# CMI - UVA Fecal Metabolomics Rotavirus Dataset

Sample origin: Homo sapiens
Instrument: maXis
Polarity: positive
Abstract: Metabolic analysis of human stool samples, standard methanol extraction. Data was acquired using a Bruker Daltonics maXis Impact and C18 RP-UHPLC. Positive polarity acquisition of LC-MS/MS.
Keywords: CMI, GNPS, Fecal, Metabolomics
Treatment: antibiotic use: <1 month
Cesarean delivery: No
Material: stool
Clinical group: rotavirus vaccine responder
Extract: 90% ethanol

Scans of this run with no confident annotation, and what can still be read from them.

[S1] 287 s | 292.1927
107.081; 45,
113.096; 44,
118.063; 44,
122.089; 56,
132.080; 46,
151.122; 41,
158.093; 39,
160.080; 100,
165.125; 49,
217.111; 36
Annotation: Best ion formula, uncertain: C17H26NO3+. This scan alone may not settle the call.

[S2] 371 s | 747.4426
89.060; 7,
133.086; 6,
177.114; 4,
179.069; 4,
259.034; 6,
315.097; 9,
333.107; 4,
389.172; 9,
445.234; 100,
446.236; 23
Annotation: By mass alone: 133.086 C6H13O3+, 89.060 C4H9O2+. No confident formula. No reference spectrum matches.

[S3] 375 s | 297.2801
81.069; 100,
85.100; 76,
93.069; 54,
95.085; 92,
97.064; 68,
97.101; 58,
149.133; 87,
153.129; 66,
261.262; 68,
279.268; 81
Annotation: Tentatively 5-(2-undecylcyclopropyl)pentanoic acid, CCCCCCCCCCCC1CC1CCCCC(=O)O or a related isomer (C19H36O2, [M+H]+). Class: Fatty Acyls.
Annotated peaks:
  81.069 = C6H9+
  93.069 = C7H9+
  95.085 = C7H11+
  97.064 = C6H9O+
  97.101 = C7H13+
  149.133 = C11H17+
  279.268 = C19H35O+ loss of H2O

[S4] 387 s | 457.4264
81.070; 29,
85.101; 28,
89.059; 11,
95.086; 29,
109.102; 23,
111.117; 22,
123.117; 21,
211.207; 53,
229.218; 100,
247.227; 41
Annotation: Ion formula C28H57O4+; adduct and structure open. Class: Fatty Acyls. Another ion of the same compound would help confirm this.
Annotated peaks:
  81.070 = C6H9+
  85.101 = C6H13+
  95.086 = C7H11+
  109.102 = C8H13+
  111.117 = C8H15+
  123.117 = C9H15+
  247.227 = C14H31O3+

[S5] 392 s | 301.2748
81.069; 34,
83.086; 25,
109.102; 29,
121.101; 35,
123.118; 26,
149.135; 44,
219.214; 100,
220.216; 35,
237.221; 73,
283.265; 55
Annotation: Ion formula C18H37O3+; adduct and structure open. Another ion of the same compound would help confirm this.
Annotated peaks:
  81.069 = C6H9+
  83.086 = C6H11+
  109.102 = C8H13+
  121.101 = C9H13+
  237.221 = C16H29O+ loss of C2H8O2

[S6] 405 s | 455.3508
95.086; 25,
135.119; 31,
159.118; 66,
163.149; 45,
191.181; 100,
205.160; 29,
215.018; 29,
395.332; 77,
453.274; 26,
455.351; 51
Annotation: Best ion formula, uncertain: C28H48NaO3+. Another ion of the same compound would help confirm this.

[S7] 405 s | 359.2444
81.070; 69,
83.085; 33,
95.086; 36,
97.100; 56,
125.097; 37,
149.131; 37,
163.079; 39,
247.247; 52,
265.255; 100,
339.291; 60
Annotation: By mass alone: 95.086 C7H11+, 81.070 C6H9+. No confident formula. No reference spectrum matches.

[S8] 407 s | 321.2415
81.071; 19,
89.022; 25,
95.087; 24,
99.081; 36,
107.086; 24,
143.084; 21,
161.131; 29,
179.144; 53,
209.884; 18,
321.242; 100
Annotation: Best ion formula, uncertain: C18H34NaO3+. The call may need more than this one scan.

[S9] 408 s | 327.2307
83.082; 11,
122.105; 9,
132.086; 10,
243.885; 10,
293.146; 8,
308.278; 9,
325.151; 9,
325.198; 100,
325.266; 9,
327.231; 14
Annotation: Ion formula C20H32NaO2+; adduct and structure open. Another ion of the same compound would help confirm this. Much of the strong signal is not assigned to this ion.

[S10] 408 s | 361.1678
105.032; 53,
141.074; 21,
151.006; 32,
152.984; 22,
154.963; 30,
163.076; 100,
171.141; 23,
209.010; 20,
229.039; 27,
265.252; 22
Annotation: No confident formula. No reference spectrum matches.

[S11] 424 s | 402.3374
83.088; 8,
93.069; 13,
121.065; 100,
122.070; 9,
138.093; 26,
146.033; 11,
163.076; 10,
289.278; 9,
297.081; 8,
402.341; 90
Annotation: By mass alone: 121.065 C8H9O+. Ranked ion formulas (unconfirmed): C26H44NO2+, score 0.12. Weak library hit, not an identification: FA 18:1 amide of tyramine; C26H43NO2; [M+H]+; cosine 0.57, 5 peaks.

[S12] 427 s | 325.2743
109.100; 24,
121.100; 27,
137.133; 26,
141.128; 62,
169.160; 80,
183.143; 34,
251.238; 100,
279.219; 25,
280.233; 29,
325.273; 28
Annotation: Ion formula C20H37O3+; adduct and structure open. Much of the strong signal is not assigned to this ion.

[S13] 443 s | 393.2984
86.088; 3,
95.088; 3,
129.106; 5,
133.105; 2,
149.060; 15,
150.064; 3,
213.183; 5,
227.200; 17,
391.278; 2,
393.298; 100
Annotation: Best ion formula, uncertain: C22H42NaO4+.

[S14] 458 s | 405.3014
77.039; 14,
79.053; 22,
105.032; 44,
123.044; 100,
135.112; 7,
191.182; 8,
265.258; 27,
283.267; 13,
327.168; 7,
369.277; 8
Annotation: Likely formula C25H40O4 ([M+H]+, ion C25H41O4+).
Annotated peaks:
  77.039 = C6H5+
  79.053 = C6H7+
  123.044 = C7H7O2+
